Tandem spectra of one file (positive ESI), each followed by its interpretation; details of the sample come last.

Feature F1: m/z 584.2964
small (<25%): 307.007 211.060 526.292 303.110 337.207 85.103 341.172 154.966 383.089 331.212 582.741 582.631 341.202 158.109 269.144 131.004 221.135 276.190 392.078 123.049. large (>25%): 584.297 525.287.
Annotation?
Candidate ion formulas, none certain: C29H47NO9P+ (score 0.13, explains 78%). RT 3.4 min.

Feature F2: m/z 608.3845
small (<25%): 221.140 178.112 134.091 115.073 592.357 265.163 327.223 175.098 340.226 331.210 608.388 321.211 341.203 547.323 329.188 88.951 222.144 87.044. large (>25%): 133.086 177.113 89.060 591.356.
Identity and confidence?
Likely HO-PEG13-OH, OCCOCCOCCOCCOCCOCCOCCOCCOCCOCCOCCOCCOCCO (C26H54O14, [M+NH4]+). Likely class: Organooxygen compounds. RT 3.4 min.
Peaks: m/z 87.044 C4H7O2+ | m/z 89.060 C4H9O2+ | m/z 133.086 C6H13O3+ | m/z 175.098 C8H15O4+ | m/z 177.113 C8H17O4+ | m/z 221.140 C10H21O5+ | m/z 265.163 C12H25O6+ | m/z 329.188 C24H25O+ | m/z 331.210 C17H31O6+ | m/z 591.356 C26H55O14+ | m/z 608.388 precursor
Possible structures for C26H54O14 [M+NH4]+ (probability): HO-PEG13-OH, OCCOCCOCCOCCOCCOCCOCCOCCOCCOCCOCCOCCOCCO (0.80) | not listed (0.20)

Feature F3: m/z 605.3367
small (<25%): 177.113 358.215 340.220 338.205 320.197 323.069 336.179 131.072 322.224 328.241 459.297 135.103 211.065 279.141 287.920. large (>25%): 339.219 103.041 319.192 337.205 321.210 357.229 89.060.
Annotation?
Low-mass fragments fit 89.060 C4H9O2+. RT 3.5 min.

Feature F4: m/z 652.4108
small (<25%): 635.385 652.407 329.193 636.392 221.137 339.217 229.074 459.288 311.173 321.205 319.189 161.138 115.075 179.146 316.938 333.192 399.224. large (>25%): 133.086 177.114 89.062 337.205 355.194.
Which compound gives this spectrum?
Tentative composition C28H62NO15+. RT 3.5 min.
Peaks: m/z 115.075 C6H11O2+ | m/z 133.086 C6H13O3+ | m/z 177.114 C8H17O4+ | m/z 221.137 C10H21O5+ | m/z 319.189 C19H27O4+ | m/z 321.205 C19H29O4+ | m/z 333.192 C16H29O7+ | m/z 339.217 C19H31O5+ | m/z 635.385 C28H59O15+ | m/z 652.407 precursor

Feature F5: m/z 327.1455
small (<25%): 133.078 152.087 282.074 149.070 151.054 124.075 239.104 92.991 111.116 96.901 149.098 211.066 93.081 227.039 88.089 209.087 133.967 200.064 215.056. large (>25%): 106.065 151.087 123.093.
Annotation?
Low-mass fragments fit 123.093 C7H11N2+, 111.116 C8H15+, 88.089 C3H10N3+. RT 3.9 min.

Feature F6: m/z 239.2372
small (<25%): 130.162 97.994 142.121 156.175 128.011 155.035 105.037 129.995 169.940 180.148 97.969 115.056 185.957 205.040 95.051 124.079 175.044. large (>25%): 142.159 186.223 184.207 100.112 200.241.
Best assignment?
No annotation. RT 4.8 min.

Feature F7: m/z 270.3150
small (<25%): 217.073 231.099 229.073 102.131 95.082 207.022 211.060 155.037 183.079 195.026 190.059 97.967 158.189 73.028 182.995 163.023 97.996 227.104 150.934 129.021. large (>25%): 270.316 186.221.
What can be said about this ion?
Tentative composition C18H40N+. RT 4.8 min.

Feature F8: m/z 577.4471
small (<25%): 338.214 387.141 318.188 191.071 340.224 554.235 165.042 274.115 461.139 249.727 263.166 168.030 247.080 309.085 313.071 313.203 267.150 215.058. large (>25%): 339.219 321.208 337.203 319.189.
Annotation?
Tentative composition C35H61O6+. Some main peaks are unassigned, so the spectrum may be mixed. RT 4.9 min.

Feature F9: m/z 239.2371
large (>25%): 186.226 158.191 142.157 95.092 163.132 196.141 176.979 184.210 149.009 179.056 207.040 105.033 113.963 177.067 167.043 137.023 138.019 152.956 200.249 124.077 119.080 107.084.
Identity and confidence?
Unknown. RT 5.3 min.

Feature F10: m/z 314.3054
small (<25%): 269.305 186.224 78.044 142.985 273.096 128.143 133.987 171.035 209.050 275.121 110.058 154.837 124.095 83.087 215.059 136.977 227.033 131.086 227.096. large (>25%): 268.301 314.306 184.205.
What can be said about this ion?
Likely formula C19H39NO2 ([M+H]+, ion C19H40NO2+). RT 5.5 min.
Peaks: m/z 83.087 C6H11+ | m/z 128.143 C8H18N+ | m/z 184.205 C12H26N+ | m/z 186.224 C12H28N+ | m/z 268.301 C18H38N+ | m/z 314.306 precursor

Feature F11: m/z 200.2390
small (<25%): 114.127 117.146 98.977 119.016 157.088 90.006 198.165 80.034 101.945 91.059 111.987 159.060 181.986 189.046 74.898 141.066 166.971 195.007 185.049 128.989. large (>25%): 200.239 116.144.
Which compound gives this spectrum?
The ion is C13H30N+. Likely class: Organonitrogen compounds. This scan alone may not settle the call. RT 5.7 min.
Peaks: m/z 114.127 C7H16N+ | m/z 116.144 C7H18N+

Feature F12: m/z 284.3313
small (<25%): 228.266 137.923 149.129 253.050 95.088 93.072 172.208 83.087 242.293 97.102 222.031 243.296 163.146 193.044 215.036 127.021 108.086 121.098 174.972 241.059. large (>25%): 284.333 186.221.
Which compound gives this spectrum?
Tentative composition C19H42N+. Some main peaks are unassigned, so the spectrum may be mixed. RT 5.9 min.

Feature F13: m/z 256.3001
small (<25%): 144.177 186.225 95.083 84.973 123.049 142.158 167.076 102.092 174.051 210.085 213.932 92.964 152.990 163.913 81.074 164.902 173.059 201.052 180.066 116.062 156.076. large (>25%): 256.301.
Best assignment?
Tentative composition C17H38N+. This scan alone may not settle the call. RT 6.1 min.

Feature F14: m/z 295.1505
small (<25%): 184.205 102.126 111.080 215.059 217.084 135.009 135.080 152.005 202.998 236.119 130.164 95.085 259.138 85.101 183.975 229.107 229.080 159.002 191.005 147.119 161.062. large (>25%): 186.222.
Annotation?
Low-mass fragments fit 102.126 C6H16N+, 85.101 C6H13+. RT 6.6 min.

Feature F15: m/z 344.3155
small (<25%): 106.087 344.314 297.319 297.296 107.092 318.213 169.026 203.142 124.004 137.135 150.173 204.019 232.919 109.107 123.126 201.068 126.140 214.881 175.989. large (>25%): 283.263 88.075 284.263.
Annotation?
Likely formula C20H41NO3 ([M+H]+, ion C20H42NO3+). RT 6.6 min.
Peaks: m/z 88.075 C4H10NO+ | m/z 106.087 C4H12NO2+ | m/z 283.263 C18H35O2+ | m/z 344.314 precursor
Possible structures for C20H41NO3 [M+H]+ (probability): N,N-bis(2-hydroxyethyl)hexadecanamide, CCCCCCCCCCCCCCCC(=O)N(CCO)CCO (0.38) | not listed (0.62)

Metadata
Acquired on: maXis
This injection: run type: blank
Project: Cave Bacteria Metabolic Profiling
Tags: Cave Bacteria
